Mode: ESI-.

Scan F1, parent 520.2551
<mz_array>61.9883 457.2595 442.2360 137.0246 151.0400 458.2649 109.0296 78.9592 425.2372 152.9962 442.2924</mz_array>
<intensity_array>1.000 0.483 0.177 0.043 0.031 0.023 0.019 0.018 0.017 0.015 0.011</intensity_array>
<label>"" "" "C26H34O6-•" "C7H5O3-" "" "" "" "" "" "" ""</label>
-> Best ion formula, uncertain: C27H38NO9-. Estimated probability 0.52. Collision energy 27.5.

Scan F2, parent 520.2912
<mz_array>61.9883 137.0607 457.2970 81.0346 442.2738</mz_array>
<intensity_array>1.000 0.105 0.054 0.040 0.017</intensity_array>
<label>"" "C8H9O2-" "" "C5H5O-" ""</label>
-> Best ion formula, uncertain: C28H42NO8-. Estimated probability 0.64. Collision energy 27.5.

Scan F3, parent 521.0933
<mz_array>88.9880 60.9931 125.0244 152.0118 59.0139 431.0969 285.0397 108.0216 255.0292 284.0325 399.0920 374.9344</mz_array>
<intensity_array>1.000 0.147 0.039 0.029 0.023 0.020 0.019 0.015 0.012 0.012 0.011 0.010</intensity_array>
<label>"C2HO4-" "CHO3-" "" "" "" "" "" "" "" "" "" ""</label>
-> Best ion formula, uncertain: C23H21O14-. Estimated probability 0.52. Collision energy 27.5.

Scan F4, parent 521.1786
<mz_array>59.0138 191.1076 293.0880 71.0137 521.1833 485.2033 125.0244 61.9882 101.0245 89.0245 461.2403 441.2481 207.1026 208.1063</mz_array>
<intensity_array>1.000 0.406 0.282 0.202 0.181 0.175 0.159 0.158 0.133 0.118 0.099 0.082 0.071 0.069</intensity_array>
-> Precursor loses HCl to 485.2033. Low-mass fragments fit 125.0244 C6H5O3-, 101.0245 C4H5O3-, 89.0245 C3H5O3-, 71.0137 C3H3O2-, 59.0138 C2H3O2-. Formula candidates: C24H29N2O11- (80% of fragment height). Collision energy 27.5.

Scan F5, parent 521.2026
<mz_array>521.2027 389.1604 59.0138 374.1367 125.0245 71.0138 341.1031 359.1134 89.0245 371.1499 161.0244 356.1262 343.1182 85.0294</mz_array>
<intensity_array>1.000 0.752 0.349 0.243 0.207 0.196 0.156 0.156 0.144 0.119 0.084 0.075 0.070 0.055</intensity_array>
<label>"C26H33O11- (precursor)" "C21H25O7- (loss of C5H8O4)" "C2H3O2-" "C20H22O7-•" "C6H5O3-" "C3H3O2-" "C19H17O6- (loss of C7H16O5)" "C19H19O7- (loss of C7H14O4)" "C3H5O3-" "C21H23O6- (loss of C5H10O5)" "C9H5O3-" "" "C19H19O6- (loss of C7H14O5)" "C4H5O2-"</label>
-> [M-H]- of C26H34O11; a weak lead is COc1cc2c(cc1O)C(c1cc(OC)c(O)c(OC)c1)C(COC1OCC(O)C(O)C1O)C(CO)C2 or something close to it. Likely class: Lignan glycosides. Estimated probability 0.50. Collision energy 27.5.

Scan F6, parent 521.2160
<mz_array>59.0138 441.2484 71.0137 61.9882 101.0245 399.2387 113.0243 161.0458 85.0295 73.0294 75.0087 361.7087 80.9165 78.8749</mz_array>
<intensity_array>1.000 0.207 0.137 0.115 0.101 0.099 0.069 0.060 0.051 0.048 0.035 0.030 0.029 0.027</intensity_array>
<label>"C2H3O2-" "C23H37O8- (loss of CHClO2)" "C3H3O2-" "" "C4H5O3-" "C21H35O7- (loss of C3H3ClO3)" "C5H5O3-" "C6H9O5-" "C4H5O2-" "C3H5O2-" "" "" "" ""</label>
-> Best ion formula, uncertain: C24H38ClO10-. Estimated probability 0.57. Collision energy 27.5.

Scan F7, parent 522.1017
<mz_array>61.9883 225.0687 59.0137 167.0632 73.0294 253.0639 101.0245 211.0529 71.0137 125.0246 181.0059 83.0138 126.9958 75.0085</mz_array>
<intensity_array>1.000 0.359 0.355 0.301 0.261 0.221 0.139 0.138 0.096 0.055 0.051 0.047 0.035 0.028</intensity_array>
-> Formula candidates: C19H25NO14P- (96% of fragment height). If C19H25NO14P-: assigned ions: 253.0639 C12H14O4P-, 225.0687 C11H14O3P-, 211.0529 C10H12O3P-, 181.0059 C8H6O3P-, 125.0246 C6H5O3-, 101.0245 C4H5O3-, 83.0138 C4H3O2-, 73.0294 C3H5O2-, 71.0137 C3H3O2-, 59.0137 C2H3O2-. Collision energy 27.5.

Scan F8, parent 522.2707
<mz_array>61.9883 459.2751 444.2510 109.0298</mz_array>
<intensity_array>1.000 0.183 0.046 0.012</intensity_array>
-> Best ion formula, uncertain: C27H40NO9-. Estimated probability 0.79. Collision energy 27.5.

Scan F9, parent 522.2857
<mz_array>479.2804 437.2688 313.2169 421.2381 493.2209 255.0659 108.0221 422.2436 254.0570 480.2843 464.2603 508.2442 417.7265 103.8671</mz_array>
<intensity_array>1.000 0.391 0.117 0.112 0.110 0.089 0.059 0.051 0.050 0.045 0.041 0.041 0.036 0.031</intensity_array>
<label>"C30H39O5- (loss of HNCO)" "C28H37O4- (loss of C3H3NO2)" "C21H29O2-" "C27H33O4- (loss of C4H7NO2)" "" "C15H11O4-" "" "" "" "" "" "" "" ""</label>
-> Best ion formula, uncertain: C31H40NO6-. Estimated probability 0.81. Collision energy 27.5.

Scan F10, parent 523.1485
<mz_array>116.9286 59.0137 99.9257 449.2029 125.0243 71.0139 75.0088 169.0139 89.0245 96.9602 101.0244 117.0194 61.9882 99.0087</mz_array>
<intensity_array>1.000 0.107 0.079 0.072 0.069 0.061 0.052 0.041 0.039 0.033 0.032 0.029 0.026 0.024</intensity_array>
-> Low-mass fragments fit 125.0243 C6H5O3-, 75.0088 C2H3O3-, 71.0139 C3H3O2-, 59.0137 C2H3O2-. Collision energy 27.5.

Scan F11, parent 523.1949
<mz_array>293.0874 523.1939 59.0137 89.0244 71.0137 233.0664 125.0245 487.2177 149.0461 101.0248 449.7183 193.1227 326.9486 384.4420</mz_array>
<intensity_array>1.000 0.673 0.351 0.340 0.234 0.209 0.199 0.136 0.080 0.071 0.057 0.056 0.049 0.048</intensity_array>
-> Precursor loses HCl to 487.2177. Low-mass fragments fit 149.0461 C5H9O5-, 125.0245 C6H5O3-, 101.0248 C4H5O3-, 89.0244 C3H5O3-, 71.0137 C3H3O2-, 59.0137 C2H3O2-. Collision energy 27.5.

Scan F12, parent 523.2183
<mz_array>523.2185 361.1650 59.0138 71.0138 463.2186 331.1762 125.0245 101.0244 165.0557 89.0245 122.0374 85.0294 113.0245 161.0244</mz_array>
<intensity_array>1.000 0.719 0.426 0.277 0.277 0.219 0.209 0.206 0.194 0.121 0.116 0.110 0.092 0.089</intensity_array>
<label>"C26H35O11- (precursor)" "C20H25O6- (loss of C6H10O5)" "C2H3O2-" "C3H3O2-" "" "C16H27O7- (loss of C10H8O4)" "C6H5O3-" "C4H5O3-" "C9H9O3-" "C3H5O3-" "C7H6O2-•" "C4H5O2-" "C5H5O3-" "C9H5O3-"</label>
-> [M-H]- of C26H36O11; a weak lead is Secoisolariciresinol monoglucoside, COc1cc(CC(CO)C(COC2OC(CO)C(O)C(O)C2O)Cc2ccc(O)c(OC)c2)ccc1O or something close to it. Estimated probability 0.54. Collision energy 27.5.
Ranked candidates for C26H36O11 [M-H]-: Secoisolariciresinol monoglucoside, COc1cc(CC(CO)C(COC2OC(CO)C(O)C(O)C2O)Cc2ccc(O)c(OC)c2)ccc1O, p=54%; something else, p=46%

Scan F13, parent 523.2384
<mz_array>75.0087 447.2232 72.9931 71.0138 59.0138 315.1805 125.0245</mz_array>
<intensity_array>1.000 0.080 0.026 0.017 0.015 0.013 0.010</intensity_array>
<label>"C2H3O3-" "C21H35O10- (loss of C2H4O3)" "" "" "" "" ""</label>
-> C23H39O13-; most likely C22H38O11 as [M+HCOO]-. No structure assigned. Estimated probability 0.75. Collision energy 27.5.

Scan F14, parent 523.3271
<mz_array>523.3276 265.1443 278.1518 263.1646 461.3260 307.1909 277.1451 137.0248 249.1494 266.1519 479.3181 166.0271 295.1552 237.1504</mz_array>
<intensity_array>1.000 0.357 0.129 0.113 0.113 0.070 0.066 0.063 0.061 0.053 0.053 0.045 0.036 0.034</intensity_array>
<label>"C29H47O8- (precursor)" "C15H21O4-" "C16H22O4-•" "C16H23O3-" "C28H45O5- (loss of CH2O3)" "C18H27O4-" "C16H21O4-" "C7H5O3-" "C15H21O3-" "C15H22O4-•" "" "C8H6O4-•" "C16H23O5-" "C14H21O3-"</label>
-> Best ion formula, uncertain: C29H47O8-. Estimated probability 0.84. Collision energy 27.5.

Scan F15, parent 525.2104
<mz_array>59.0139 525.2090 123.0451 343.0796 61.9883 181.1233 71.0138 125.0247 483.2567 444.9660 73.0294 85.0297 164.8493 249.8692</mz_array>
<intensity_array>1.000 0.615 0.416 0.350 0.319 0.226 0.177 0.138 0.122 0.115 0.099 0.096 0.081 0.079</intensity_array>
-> Low-mass fragments fit 125.0247 C6H5O3-, 123.0451 C7H7O2-, 85.0297 C4H5O2-, 73.0294 C3H5O2-, 71.0138 C3H3O2-, 59.0139 C2H3O2-. Formula candidates: C24H33N2O11- (74% of fragment height); C25H37N2O6S2- (74% of fragment height). Collision energy 27.5.

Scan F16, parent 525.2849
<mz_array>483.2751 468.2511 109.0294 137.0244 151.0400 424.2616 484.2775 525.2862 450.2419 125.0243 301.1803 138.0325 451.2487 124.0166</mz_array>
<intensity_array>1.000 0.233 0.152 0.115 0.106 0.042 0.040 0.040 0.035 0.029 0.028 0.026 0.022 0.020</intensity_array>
<label>"C29H39O6- (loss of C2H2O)" "C28H36O6-•" "C6H5O2-" "C7H5O3-" "C8H7O3-" "" "" "C31H41O7- (precursor)" "" "" "" "" "" ""</label>
-> Best ion formula, uncertain: C31H41O7-. Estimated probability 0.67. Collision energy 27.5.

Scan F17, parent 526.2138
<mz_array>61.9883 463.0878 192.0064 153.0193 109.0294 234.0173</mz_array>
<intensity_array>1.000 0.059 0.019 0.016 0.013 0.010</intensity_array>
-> Formula candidates: C21H36NO14- (86% of fragment height). Collision energy 27.5.

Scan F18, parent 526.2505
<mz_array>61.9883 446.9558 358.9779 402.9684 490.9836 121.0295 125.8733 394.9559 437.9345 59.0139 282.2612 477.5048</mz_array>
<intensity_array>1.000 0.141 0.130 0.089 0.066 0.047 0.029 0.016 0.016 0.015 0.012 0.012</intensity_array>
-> Formula candidates: C22H40NO13- (41% of fragment height). Collision energy 27.5.

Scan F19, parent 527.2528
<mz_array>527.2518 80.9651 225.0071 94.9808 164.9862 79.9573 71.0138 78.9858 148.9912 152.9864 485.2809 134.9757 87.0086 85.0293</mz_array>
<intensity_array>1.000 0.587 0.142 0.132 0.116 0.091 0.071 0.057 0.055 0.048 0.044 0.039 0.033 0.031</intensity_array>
<label>"C23H43O11S- (precursor)" "HO3S-" "C6H9O7S-" "CH3O3S-" "C4H5O5S-" "" "C3H3O2-" "CH3O2S-" "C4H5O4S-" "C3H5O5S-" "" "C3H3O4S-" "C3H3O3-" "C4H5O2-"</label>
-> Tentatively the lipid SQMG 14:0 (C23H44O11S, [M-H]-). Estimated probability 0.52. Collision energy 27.5.

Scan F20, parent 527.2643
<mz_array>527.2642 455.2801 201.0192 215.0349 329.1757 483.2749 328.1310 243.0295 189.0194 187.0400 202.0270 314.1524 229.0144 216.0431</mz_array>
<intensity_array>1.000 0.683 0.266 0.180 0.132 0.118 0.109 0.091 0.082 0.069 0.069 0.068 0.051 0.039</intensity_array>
<label>"C30H39O8- (precursor)" "C28H39O5- (loss of C2O3)" "" "C12H7O4-" "C20H25O4- (loss of C10H14O4)" "C29H39O6- (loss of CO2)" "C19H20O5-•" "C13H7O5-" "" "C11H7O3-" "C11H6O4-•" "" "" ""</label>
-> Best ion formula, uncertain: C30H39O8-. Estimated probability 0.84. Collision energy 27.5.

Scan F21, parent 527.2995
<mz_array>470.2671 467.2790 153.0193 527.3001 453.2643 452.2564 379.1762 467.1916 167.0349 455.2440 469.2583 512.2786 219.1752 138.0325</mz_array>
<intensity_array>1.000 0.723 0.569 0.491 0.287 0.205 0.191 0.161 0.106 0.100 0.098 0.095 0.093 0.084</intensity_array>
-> Precursor loses C2H4O2 to 467.2790. Collision energy 27.5.

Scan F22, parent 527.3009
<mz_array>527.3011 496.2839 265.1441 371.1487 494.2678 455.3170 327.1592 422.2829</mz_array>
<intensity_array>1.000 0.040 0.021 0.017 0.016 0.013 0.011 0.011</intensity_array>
<label>"C31H43O7- (precursor)" "C30H40O6-•" "C15H21O4-" "" "C30H38O6-•" "C29H43O4- (loss of C2O3)" "" "C28H38O3-•"</label>
-> Best ion formula, uncertain: C31H43O7-. Estimated probability 0.73. Collision energy 27.5.

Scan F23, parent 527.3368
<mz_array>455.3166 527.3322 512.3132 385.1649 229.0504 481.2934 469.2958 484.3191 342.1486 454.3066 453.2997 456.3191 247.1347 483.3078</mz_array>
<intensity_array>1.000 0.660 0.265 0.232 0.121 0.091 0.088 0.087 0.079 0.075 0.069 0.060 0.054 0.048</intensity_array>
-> Formula candidates: C32H47O6- (79% of fragment height). Collision energy 27.5.

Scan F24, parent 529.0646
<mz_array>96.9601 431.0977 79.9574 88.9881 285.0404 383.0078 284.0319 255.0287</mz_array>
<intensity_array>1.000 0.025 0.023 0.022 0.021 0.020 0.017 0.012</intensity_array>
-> Formula candidates: C21H21O14S- (94% of fragment height). Collision energy 27.5.

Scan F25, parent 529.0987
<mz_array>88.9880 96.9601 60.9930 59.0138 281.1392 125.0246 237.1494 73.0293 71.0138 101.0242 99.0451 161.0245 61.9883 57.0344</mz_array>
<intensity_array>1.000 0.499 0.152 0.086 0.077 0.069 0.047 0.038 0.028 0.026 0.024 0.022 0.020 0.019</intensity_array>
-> Low-mass fragments fit 125.0246 C6H5O3-, 59.0138 C2H3O2-. Collision energy 27.5.

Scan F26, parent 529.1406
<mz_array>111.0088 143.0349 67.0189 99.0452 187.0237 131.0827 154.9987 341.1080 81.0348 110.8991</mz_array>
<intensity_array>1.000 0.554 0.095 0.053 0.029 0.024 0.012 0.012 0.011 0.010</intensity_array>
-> Low-mass fragments fit 143.0349 C6H7O4-, 111.0088 C5H3O3-, 99.0452 C5H7O2-, 67.0189 C4H3O-. Collision energy 27.5.

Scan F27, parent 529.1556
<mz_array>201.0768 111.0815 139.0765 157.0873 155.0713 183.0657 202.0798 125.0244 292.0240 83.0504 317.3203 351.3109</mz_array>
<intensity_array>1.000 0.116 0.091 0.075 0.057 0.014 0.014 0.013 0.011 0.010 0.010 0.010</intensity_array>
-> Low-mass fragments fit 157.0873 C8H13O3-, 155.0713 C8H11O3-, 139.0765 C8H11O2-, 111.0815 C7H11O-. Formula candidates: C17H30N4O13P- (90% of fragment height). Collision energy 27.5.

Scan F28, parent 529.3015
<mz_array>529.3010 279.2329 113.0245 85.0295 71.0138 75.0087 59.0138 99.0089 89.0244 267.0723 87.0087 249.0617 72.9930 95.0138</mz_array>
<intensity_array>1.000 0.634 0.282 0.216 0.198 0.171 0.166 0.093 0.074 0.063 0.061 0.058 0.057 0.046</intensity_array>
<label>"C27H45O10- (precursor)" "C18H31O2-" "C5H5O3-" "C4H5O2-" "C3H3O2-" "C2H3O3-" "C2H3O2-" "C4H3O3-" "C3H5O3-" "C9H15O9-" "C3H3O3-" "C9H13O8-" "C2HO3-" "C5H3O2-"</label>
-> [M-H]- of C27H46O10; a weak lead is CCCCCC=CCC=CCCCCCCCC(=O)OCC(O)COC1OC(C(=O)O)C(O)C(O)C1O or something close to it. Estimated probability 0.51. Collision energy 27.5.
Ranked candidates for C27H46O10 [M-H]-: CCCCCC=CCC=CCCCCCCCC(=O)OCC(O)COC1OC(C(=O)O)C(O)C(O)C1O, p=37%; something else, p=63%

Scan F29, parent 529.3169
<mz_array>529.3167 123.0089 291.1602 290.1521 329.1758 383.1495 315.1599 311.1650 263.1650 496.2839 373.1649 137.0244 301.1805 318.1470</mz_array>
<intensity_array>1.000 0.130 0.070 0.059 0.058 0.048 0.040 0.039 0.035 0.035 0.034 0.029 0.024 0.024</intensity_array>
<label>"C31H45O7- (precursor)" "" "C17H23O4-" "C17H22O4-•" "C20H25O4-" "" "C19H23O4-" "C20H23O3-" "C16H23O3-" "C30H40O6-•" "C21H25O6- (loss of C10H20O)" "C7H5O3-" "C19H25O3-" "C18H22O5-•"</label>
-> Best ion formula, uncertain: C31H45O7-. Estimated probability 0.81. Collision energy 27.5.

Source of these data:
Species named by the depositors: Ardisia japonica
Acquired on: Q Exactive
Study: Reference metabolome of Ardisia japonica, several tissues, redundant spectra removed
